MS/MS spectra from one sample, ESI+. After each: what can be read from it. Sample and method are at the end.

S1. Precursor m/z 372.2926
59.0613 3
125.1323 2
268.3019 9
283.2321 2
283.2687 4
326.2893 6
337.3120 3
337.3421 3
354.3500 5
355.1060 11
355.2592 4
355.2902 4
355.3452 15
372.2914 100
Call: Tentative composition C21H42NO2S+. The call may need more than this one scan. It comes off at 2.7 min.

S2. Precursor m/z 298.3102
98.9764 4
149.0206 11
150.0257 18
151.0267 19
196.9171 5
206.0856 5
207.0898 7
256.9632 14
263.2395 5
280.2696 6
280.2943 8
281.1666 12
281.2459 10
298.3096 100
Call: Tentative composition C19H40NO+. A better scan would help confirm this. It comes off at 2.8 min.

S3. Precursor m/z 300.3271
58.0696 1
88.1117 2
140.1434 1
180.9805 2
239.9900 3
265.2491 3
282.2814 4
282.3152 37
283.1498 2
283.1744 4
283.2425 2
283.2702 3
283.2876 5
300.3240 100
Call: Ion C19H42NO+, likely [M+H]+ of C19H41NO; structure open. Confidence 0.85. It comes off at 2.8 min.
Assigned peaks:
- 88.1117 C5H14N+
- 282.3152 C19H40N+ (H2O lost)
- 300.3240 C19H42NO+ precursor
Possible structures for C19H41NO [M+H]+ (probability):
- 12% 18-(methylamino)octadecan-7-ol, CCCCCCC(O)CCCCCCCCCCCNC
- 3% 1-aminononadecan-2-ol, CCCCCCCCCCCCCCCCCC(O)CN
- 85% something else

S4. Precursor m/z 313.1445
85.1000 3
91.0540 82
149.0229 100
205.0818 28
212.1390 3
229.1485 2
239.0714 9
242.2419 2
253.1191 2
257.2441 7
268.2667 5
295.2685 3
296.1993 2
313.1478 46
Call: [M+H]+ of C19H20O4; probably Benzyl butyl phthalate, CCCCOC(=O)c1ccccc1C(=O)OCc1ccccc1 or a near isomer. Class: Benzene and substituted derivatives. Confidence 0.71. It comes off at 2.8 min.
Assigned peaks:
- 91.0540 C7H7+
- 149.0229 C8H5O3+
- 239.0714 C15H11O3+ (C4H10O lost)
Possible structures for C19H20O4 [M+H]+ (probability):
- 71% Benzyl butyl phthalate, CCCCOC(=O)c1ccccc1C(=O)OCc1ccccc1
- 29% something else

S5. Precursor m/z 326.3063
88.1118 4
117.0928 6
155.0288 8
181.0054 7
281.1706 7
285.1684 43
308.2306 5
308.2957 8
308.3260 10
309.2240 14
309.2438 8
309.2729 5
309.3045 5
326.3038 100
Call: Tentative composition C20H40NO2+. It comes off at 2.8 min.

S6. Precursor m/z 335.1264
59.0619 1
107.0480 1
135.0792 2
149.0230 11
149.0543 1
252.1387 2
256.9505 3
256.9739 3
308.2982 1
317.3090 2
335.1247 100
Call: Tentative composition C19H20NaO4+. A better scan would help confirm this. It comes off at 2.8 min.

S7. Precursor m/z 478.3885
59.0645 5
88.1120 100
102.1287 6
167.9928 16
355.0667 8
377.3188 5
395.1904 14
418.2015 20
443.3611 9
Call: The ion is C29H52NO4+. A better scan would help confirm this. Confidence 0.95. It comes off at 2.8 min.
Assigned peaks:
- 88.1120 C5H14N+
- 102.1287 C6H16N+
- 377.3188 C28H41+

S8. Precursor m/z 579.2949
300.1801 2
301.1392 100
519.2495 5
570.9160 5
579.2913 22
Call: Tentative composition C32H44NaO8+. Confidence 0.65. It comes off at 2.8 min.
Assigned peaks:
- 301.1392 C16H22NaO4+
- 579.2913 C32H44NaO8+ precursor

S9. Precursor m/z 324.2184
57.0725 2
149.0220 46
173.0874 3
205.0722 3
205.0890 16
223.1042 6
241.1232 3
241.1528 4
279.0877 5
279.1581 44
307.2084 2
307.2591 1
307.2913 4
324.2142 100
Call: The ion is C18H30NO4+. A better scan would help confirm this. It comes off at 2.8 min.

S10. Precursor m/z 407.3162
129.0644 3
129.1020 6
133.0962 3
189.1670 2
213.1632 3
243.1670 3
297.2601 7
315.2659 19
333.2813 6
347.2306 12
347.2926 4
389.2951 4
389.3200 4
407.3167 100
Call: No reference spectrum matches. Formula: undetermined. Low-mass fragments fit 133.0962 C5H13N2O2+. It comes off at 2.8 min.

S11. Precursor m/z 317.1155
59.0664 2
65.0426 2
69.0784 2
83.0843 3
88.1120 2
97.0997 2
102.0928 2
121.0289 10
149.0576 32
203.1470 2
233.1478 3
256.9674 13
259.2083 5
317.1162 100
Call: Tentative composition C16H22KO4+. Another ion of the same compound would help confirm this. It comes off at 2.9 min.

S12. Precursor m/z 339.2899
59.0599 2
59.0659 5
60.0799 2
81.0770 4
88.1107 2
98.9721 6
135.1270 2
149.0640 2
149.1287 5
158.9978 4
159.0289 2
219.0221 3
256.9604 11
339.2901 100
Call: Tentative composition C21H39O3+. Another ion of the same compound would help confirm this. It comes off at 2.9 min.

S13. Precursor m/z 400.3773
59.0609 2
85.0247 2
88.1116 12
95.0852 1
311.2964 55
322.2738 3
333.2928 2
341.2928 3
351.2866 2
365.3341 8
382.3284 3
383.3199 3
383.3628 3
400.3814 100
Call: Tentative composition C24H50NO3+. A better scan would help confirm this. Confidence 0.73. It comes off at 2.9 min.
Assigned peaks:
- 88.1116 C5H14N+
- 311.2964 C20H39O2+ (C4H11NO lost)
- 400.3814 C24H50NO3+ precursor
Possible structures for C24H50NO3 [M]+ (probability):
- 18% 2-hydroxyethyl-dimethyl-(2-octadecanoyloxyethyl)azanium, CCCCCCCCCCCCCCCCCC(=O)OCC[N+](C)(C)CCO
- 82% something else

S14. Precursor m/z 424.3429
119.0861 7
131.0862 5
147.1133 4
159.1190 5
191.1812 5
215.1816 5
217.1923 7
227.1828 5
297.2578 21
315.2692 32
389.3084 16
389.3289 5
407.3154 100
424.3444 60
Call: Ion C25H46NO4+, likely [M+NH4]+ of C25H42O4; structure open. Confidence 0.96. It comes off at 2.9 min.
Assigned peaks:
- 119.0861 C9H11+
- 131.0862 C10H11+
- 297.2578 C22H33+
- 315.2692 C22H35O+
- 407.3154 C25H43O4+ (NH3 lost)
- 424.3444 C25H46NO4+ precursor

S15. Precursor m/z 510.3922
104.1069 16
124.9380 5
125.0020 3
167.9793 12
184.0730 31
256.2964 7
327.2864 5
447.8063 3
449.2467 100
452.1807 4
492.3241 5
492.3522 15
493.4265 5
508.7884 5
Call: The ion is C26H57NO6P+. It comes off at 2.9 min.

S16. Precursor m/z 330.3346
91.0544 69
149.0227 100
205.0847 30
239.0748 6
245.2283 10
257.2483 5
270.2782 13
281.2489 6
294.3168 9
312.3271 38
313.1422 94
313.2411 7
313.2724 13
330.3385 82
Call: Tentative composition C20H44NO2+. It comes off at 2.9 min.

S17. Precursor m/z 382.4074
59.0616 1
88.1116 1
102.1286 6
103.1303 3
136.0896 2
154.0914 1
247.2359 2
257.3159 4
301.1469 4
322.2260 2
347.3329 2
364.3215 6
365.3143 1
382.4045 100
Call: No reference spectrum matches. Formula: undetermined. Low-mass fragments fit 102.1286 C6H16N+, 88.1116 C5H14N+. It comes off at 2.9 min.

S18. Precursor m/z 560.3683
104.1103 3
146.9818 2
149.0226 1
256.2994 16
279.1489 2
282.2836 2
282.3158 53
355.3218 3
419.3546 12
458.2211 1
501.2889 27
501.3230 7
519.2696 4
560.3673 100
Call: Tentative composition C27H56NNaO7P+. Confidence 0.53. It comes off at 2.9 min.
Assigned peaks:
- 146.9818 C2H5NaO4P+
- 256.2994 C17H38N+
- 282.3158 C19H40N+
- 355.3218 C22H43O3+
- 560.3673 C27H56NNaO7P+ precursor

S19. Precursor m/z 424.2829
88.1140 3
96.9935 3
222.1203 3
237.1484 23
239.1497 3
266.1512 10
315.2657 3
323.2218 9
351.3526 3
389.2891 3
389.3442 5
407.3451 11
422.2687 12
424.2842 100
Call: Tentative composition C27H38NO3+. A better scan would help confirm this. It comes off at 3.1 min.

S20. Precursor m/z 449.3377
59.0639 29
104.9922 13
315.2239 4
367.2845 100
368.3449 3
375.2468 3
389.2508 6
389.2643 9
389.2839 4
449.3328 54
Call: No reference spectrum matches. Formula candidates: C26H45N2O4+ 0.28. It comes off at 3.1 min.

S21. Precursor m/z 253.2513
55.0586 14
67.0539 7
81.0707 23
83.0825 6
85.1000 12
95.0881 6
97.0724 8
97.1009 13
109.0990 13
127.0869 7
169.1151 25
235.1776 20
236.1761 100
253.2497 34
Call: Tentative composition C17H33O+. A better scan would help confirm this. It comes off at 3.2 min.

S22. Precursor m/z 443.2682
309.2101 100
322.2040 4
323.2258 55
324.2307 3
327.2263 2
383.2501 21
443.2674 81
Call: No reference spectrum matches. Formula candidates: C29H35N2O2+ 0.14. It comes off at 3.2 min.

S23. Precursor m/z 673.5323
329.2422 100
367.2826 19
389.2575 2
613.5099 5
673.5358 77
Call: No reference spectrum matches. Formula candidates: C37H74N2O6P+ 0.08. It comes off at 3.2 min.

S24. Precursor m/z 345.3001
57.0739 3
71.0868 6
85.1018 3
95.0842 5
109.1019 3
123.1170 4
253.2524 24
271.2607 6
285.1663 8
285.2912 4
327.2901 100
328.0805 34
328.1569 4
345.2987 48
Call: A weak lead: MG 17:0, C20H40O4, [M+H]+. A better scan would help confirm this. Confidence 0.59. It comes off at 3.3 min.
Assigned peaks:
- 253.2524 C17H33O+ (C3H8O3 lost)
- 327.2901 C20H39O3+ (H2O lost)
- 345.2987 C20H41O4+ precursor

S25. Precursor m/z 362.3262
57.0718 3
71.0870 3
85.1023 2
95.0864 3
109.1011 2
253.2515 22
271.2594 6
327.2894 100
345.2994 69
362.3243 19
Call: Probably MG 17:0, C20H40O4, as [M+NH4]+. Confidence 0.83. It comes off at 3.3 min.
Assigned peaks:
- 253.2515 C17H33O+
- 327.2894 C20H39O3+ (H2O + NH3 lost)
- 345.2994 C20H41O4+ (NH3 lost)
- 362.3243 C20H44NO4+ precursor

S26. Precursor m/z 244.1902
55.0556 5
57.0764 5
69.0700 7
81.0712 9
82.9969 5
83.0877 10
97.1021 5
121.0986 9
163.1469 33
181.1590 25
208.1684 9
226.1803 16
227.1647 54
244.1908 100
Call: The ion is C13H26NO3+. A better scan would help confirm this. Confidence 0.97. It comes off at 3.3 min.
Assigned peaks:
- 69.0700 C5H9+
- 97.1021 C7H13+
- 181.1590 C12H21O+ (CH5NO2 lost)
- 208.1684 C13H22NO+ (2 H2O lost)
- 226.1803 C13H24NO2+ (H2O lost)
- 227.1647 C13H23O3+ (NH3 lost)
- 244.1908 C13H26NO3+ precursor

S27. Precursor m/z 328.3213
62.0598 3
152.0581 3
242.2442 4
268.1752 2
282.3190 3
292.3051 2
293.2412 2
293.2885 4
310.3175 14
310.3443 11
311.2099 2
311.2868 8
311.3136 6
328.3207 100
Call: Tentative composition C20H42NO2+. It comes off at 3.3 min.

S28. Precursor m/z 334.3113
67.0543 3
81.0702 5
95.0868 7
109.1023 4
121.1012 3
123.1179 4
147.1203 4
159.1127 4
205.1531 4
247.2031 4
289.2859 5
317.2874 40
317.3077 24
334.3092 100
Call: The ion is C22H40NO+. A better scan would help confirm this. It comes off at 3.3 min.

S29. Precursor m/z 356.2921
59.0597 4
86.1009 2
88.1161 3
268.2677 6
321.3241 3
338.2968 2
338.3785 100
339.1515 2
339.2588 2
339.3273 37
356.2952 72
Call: The ion is C22H39NNaO+. Another ion of the same compound would help confirm this. It comes off at 3.3 min.

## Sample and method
Organism: Mus musculus
Material: sciatic nerve
Treatment: high-fat diet, diet reversed to control
Time: 24 weeks of age
Strain: C57BL/6
Study: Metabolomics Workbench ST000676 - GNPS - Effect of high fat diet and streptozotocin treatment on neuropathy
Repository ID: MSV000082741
